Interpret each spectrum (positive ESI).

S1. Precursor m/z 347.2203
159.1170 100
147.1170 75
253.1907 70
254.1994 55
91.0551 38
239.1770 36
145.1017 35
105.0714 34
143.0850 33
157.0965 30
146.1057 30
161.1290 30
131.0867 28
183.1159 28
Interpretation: Ion C21H31O4+, likely [M+H]+ of C21H30O4; structure open. Much of the strong signal is not assigned to this ion. Elutes at 246 s.

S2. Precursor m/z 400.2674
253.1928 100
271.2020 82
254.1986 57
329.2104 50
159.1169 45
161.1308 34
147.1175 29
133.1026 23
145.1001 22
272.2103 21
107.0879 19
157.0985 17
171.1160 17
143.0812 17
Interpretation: Fragments with one fitting formula: 159.1169 C12H15+, 147.1175 C11H15+, 133.1026 C10H13+. Elutes at 246 s.

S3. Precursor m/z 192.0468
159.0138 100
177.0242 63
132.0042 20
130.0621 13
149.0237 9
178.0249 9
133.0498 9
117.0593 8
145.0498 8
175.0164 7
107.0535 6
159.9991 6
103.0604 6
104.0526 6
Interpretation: Tentative formulas, best first: C10H10NOS+ (51% of fragment height). Top candidate: [M+H]+ of C10H9NOS. Elutes at 254 s.

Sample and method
Organism or sample type: Mus musculus
Mass spectrometer: maXis 4G
Study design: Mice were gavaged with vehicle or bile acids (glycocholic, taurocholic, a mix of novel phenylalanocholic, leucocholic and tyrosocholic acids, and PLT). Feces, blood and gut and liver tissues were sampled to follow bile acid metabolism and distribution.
Sample: extract: methanol-water (7:3); treatment: vehicle; material: caecum
Dataset: Bile acids gavage experiment
